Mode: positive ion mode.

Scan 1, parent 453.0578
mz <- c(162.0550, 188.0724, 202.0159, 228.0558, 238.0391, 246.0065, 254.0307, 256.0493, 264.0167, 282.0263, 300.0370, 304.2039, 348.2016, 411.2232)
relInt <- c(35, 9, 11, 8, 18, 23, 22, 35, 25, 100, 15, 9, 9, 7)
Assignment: Tentative formulas, best first: C18H17N2O10S+, score 0.13. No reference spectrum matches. Observed at 2.9 min.

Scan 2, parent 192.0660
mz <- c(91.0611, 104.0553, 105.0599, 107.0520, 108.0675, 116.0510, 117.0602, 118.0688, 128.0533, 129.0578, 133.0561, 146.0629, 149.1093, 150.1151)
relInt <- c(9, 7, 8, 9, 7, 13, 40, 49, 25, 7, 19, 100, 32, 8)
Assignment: Mass differences fit CH2O2 to 146.0629. Tentative composition C10H10NO3+. This scan alone may not settle the call. Some main peaks are unassigned, so the spectrum may be mixed. Observed at 3.1 min.

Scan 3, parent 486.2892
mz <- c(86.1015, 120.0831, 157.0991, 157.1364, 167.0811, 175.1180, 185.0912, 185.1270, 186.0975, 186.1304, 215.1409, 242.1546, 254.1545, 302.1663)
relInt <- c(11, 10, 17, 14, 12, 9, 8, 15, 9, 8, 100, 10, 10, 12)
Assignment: Likely formula C22H39N5O7 ([M+H]+, ion C22H40N5O7+). Likely class: Polypeptides. This scan alone may not settle the call. (p = 0.93). Observed at 3.1 min.
Chance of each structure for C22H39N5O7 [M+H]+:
- CC(C)CC(N)C(=O)NC(C)C(=O)NC(CO)C(=O)N1CCCC1C(=O)NC(C(=O)O)C(C)C (in silico), p=8%
- CC(C)CC(NC(=O)C(C)N)C(=O)NC(CO)C(=O)N1CCCC1C(=O)NC(C(=O)O)C(C)C (in silico), p=3%
- not listed, p=89%

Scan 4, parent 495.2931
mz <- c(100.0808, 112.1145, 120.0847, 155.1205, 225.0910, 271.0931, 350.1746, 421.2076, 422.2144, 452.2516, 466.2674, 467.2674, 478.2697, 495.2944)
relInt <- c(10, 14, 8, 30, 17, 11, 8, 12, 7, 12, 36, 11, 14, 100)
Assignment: Mass differences fit NH3 to 478.2697, C2H4 to 467.2674. Likely formula C28H38N4O4 ([M+H]+, ion C28H39N4O4+). This scan alone may not settle the call. (p = 0.90). Observed at 3.2 min.

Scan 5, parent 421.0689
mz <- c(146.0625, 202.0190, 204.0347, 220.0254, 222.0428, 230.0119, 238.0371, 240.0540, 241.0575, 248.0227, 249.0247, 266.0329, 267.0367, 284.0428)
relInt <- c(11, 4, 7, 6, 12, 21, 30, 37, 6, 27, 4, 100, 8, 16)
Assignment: Tentative formulas, best first: C18H17N2O8S+, score 0.10. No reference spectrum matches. Observed at 3.2 min.

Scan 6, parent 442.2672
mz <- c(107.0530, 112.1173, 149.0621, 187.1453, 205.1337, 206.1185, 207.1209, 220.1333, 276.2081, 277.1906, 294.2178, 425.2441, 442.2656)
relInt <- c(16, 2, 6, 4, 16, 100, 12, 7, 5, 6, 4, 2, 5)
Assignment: Likely formula C25H35N3O4 ([M+H]+, ion C25H36N3O4+). Likely class: Phenols. (p = 0.87). Observed at 3.5 min.
Chance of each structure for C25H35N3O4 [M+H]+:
- NCCCCN(CCCNC(=O)CCc1ccc(O)cc1)C(=O)CCc1ccc(O)cc1 (in silico), p=11%
- O=C(CCc1ccc(O)cc1)NCCCCNCCCNC(=O)CCc1ccc(O)cc1 (in silico), p=5%
- not listed, p=84%

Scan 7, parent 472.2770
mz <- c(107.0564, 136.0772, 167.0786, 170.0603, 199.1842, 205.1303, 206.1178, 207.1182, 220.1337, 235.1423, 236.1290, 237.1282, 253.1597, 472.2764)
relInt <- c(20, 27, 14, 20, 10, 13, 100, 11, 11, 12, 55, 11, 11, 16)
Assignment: Likely formula C26H37N3O5 ([M+H]+, ion C26H38N3O5+). This scan alone may not settle the call. (p = 0.87). Observed at 3.5 min.
Chance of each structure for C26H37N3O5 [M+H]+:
- COc1cc(CCC(=O)NCCCN(CCCCN)C(=O)CCc2ccc(O)cc2)ccc1O (in silico), p=10%
- COc1cc(CCC(=O)N(CCCCN)CCCNC(=O)CCc2ccc(O)cc2)ccc1O (in silico), p=4%
- not listed, p=86%

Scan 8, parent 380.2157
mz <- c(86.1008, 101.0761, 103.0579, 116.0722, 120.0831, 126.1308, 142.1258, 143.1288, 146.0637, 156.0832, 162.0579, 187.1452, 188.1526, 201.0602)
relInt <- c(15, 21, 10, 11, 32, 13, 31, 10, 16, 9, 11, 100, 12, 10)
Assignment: Likely formula C19H29N3O5 ([M+H]+, ion C19H30N3O5+). Some main peaks are unassigned, so the spectrum may be mixed. Observed at 3.5 min.

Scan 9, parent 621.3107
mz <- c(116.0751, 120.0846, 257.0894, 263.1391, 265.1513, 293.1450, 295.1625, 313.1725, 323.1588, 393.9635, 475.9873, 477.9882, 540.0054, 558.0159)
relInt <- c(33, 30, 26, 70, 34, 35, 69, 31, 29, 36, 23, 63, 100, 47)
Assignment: Tentative composition C30H45N4O10+. This ion alone may not settle the call. Some main peaks are unassigned, so the spectrum may be mixed. Observed at 3.5 min.

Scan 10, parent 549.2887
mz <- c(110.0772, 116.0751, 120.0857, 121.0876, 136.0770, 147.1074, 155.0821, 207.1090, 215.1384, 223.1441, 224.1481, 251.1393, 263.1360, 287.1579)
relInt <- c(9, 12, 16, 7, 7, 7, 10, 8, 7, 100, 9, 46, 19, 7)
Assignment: Low-mass fragments fit 136.0770 C8H10NO+. No confident formula. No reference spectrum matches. Observed at 3.5 min.

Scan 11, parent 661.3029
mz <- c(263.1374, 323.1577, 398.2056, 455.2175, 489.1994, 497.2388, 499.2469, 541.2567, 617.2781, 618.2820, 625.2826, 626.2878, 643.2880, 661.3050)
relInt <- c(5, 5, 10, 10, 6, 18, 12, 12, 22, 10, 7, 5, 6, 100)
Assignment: Tentative composition C30H46N4NaO11+. (p = 0.68). Observed at 3.6 min.

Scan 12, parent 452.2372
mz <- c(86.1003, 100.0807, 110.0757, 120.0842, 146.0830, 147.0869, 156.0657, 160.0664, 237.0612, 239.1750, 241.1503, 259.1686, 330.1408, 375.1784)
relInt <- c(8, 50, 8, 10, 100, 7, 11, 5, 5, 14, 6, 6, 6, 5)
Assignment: Likely formula C22H33N3O7 ([M+H]+, ion C22H34N3O7+). Likely class: Carboxylic acids and derivatives. This scan alone may not settle the call. (p = 0.84). Observed at 3.6 min.

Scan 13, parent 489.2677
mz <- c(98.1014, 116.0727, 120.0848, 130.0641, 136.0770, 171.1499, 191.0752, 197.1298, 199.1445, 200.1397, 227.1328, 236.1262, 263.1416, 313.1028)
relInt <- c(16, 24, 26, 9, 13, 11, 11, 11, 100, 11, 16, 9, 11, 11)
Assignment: Tentative composition C25H37N4O6+. This spectrum alone may not be enough to confirm it. (p = 0.62). Observed at 3.6 min.

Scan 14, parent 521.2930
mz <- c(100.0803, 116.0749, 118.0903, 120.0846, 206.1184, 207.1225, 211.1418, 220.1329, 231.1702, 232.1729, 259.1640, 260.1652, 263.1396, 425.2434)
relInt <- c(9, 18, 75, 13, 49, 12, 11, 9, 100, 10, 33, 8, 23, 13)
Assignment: Likely formula C26H40N4O7 ([M+H]+, ion C26H41N4O7+). Likely class: Carboxylic acids and derivatives. This scan alone may not settle the call. (p = 0.91). Observed at 3.7 min.

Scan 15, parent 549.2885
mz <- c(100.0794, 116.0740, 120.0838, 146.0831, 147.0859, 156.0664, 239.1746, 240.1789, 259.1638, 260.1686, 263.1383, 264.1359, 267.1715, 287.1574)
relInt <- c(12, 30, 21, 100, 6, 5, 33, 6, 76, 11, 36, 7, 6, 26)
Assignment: Tentative composition C27H41N4O8+. (p = 0.63). Observed at 3.7 min.

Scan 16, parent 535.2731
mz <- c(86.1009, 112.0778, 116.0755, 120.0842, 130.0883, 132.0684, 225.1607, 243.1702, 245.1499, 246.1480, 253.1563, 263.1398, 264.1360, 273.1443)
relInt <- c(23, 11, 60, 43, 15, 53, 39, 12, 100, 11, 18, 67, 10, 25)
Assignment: Likely formula C26H38N4O8 ([M+H]+, ion C26H39N4O8+). Likely class: Polypeptides. (p = 0.88). Observed at 3.7 min.

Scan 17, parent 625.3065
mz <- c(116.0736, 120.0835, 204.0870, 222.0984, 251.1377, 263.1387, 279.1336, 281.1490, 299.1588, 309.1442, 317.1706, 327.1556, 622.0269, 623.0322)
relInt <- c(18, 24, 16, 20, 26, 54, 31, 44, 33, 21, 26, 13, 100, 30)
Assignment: Likely formula C29H44N4O11 ([M+H]+, ion C29H45N4O11+). (p = 0.79). Observed at 3.7 min.
Chance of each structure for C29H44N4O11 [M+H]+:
- CC(C)CC(NC(=O)C(CO)NCC(=O)C(O)C(O)C(O)CO)C(=O)NC(Cc1ccccc1)C(=O)N1CCCC1C(=O)O (in silico), p=8%
- CCC(C)C(NC(=O)C(CO)NCC(=O)C(O)C(O)C(O)CO)C(=O)NC(Cc1ccccc1)C(=O)N1CCCC1C(=O)O (in silico), p=6%
- not listed, p=86%

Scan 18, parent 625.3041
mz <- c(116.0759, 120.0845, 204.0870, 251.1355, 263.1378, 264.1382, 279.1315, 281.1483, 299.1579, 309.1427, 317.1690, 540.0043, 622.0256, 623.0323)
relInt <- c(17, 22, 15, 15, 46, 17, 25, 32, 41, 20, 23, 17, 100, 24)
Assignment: Likely formula C29H44N4O11 ([M+H]+, ion C29H45N4O11+). (p = 0.77). Observed at 3.7 min.
Chance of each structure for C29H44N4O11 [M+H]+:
- CC(C)CC(NC(=O)C(CO)NCC(=O)C(O)C(O)C(O)CO)C(=O)NC(Cc1ccccc1)C(=O)N1CCCC1C(=O)O (in silico), p=8%
- CCC(C)C(NC(=O)C(CO)NCC(=O)C(O)C(O)C(O)CO)C(=O)NC(Cc1ccccc1)C(=O)N1CCCC1C(=O)O (in silico), p=6%
- not listed, p=86%

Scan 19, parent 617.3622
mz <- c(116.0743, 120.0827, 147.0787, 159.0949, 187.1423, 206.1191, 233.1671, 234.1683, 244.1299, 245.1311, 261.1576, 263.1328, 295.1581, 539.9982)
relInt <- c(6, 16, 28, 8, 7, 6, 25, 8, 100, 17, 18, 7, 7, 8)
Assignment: Likely formula C31H48N6O7 ([M+H]+, ion C31H49N6O7+). Likely class: Polypeptides. This scan alone may not settle the call. (p = 0.92). Observed at 3.7 min.

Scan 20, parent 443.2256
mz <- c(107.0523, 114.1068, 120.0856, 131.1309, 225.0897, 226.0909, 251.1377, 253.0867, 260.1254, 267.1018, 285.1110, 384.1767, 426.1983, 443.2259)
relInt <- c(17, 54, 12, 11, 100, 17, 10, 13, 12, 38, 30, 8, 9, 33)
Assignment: Fragments: 267.1018 C17H15O3+, 253.0867 C16H13O3+. Likely formula C23H30N4O5 ([M+H]+, ion C23H31N4O5+). (p = 0.88). Observed at 3.8 min.

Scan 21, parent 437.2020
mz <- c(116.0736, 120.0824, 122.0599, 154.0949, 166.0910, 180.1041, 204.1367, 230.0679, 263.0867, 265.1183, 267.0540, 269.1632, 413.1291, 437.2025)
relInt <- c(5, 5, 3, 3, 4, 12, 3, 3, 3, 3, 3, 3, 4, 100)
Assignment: Ion formula C23H30N2NaO5+; adduct and structure open. This ion alone may not settle the call. Observed at 3.9 min.

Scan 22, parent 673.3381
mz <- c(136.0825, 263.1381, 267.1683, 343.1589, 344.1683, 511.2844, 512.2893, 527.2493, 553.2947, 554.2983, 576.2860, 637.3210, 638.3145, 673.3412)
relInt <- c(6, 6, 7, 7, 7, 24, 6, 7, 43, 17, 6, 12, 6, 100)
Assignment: Mass differences fit 2 H2O to 637.3210. Likely formula C32H50N4O10 ([M+Na]+, ion C32H50N4NaO10+). Likely class: Carboxylic acids and derivatives. This ion alone may not settle the call. (p = 0.87). Observed at 4.0 min.

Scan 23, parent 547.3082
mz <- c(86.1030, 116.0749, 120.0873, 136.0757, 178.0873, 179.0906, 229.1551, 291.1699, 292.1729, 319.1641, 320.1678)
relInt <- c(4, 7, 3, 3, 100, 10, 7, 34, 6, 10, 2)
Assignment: Likely formula C28H42N4O7 ([M+H]+, ion C28H43N4O7+). (p = 0.79). Observed at 4.1 min.

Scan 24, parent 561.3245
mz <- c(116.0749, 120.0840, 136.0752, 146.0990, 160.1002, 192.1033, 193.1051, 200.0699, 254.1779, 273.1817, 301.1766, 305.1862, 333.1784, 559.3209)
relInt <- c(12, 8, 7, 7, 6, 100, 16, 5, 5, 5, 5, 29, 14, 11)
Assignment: Peaks explained: 333.1784 C13H25N4O6+, 305.1862 C17H25N2O3+, 301.1766 C14H25N2O5+, 273.1817 C13H25N2O4+, 192.1033 C11H14NO2+, 136.0752 C8H10NO+. Likely formula C29H44N4O7 ([M+H]+, ion C29H45N4O7+). (p = 0.89). Observed at 4.1 min.

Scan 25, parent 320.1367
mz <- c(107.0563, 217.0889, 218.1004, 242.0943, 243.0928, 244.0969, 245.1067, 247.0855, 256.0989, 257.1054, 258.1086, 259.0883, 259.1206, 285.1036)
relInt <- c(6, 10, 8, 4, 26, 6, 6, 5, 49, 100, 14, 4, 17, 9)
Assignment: Likely formula C19H17N3O2 ([M+H]+, ion C19H18N3O2+). Observed at 4.1 min.

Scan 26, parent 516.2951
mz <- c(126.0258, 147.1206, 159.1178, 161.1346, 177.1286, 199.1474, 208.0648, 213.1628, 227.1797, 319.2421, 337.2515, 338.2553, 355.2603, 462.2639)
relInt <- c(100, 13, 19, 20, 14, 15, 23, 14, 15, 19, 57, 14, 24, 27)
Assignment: Ion formula C26H46NO7S+; adduct and structure open. Likely class: Steroids and steroid derivatives. (p = 1.00). Observed at 4.2 min.

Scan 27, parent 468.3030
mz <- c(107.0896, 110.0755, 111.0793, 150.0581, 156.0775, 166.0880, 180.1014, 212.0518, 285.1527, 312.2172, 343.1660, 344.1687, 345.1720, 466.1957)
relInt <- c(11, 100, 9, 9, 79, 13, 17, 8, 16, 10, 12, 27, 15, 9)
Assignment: Tentative composition C24H42N3O6+. This scan alone may not settle the call. Some main peaks are unassigned, so the spectrum may be mixed. Observed at 4.2 min.

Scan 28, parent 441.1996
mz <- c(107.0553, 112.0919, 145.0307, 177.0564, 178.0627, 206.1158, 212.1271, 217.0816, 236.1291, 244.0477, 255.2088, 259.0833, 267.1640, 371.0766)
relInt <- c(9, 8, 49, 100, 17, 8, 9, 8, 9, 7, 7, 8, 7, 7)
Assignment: [M+H]+ of C24H28N2O6; probably Diferuloyl putrescine, COc1cc(C=CC(=O)NCCCCNC(=O)C=Cc2ccc(O)c(OC)c2)ccc1O or a near isomer. (p = 0.74). Observed at 4.3 min.
Chance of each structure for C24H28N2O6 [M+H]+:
- Diferuloyl putrescine, COc1cc(C=CC(=O)NCCCCNC(=O)C=Cc2ccc(O)c(OC)c2)ccc1O, p=45%
- COc1cc(C=CC(=O)N(CCCCN)C(=O)C=Cc2ccc(O)c(OC)c2)ccc1O, p=3%
- not listed, p=52%

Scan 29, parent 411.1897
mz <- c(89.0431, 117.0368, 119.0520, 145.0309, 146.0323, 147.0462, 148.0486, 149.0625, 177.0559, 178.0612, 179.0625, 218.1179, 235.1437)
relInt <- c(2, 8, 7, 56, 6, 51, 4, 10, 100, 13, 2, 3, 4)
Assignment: Ion formula C23H27N2O5+; adduct and structure open. This scan alone may not settle the call. Observed at 4.3 min.

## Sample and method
Sample origin: Mus musculus
Mass spectrometer: maXis 4G
Material: feces
Extract: methanol-water (7:3)
Treatment: phenylalanocholic, leucocholic and tyrosocholic acid gavage
Time: time point 1
Project: Bile acids gavage experiment
Keywords: bile acids, mice
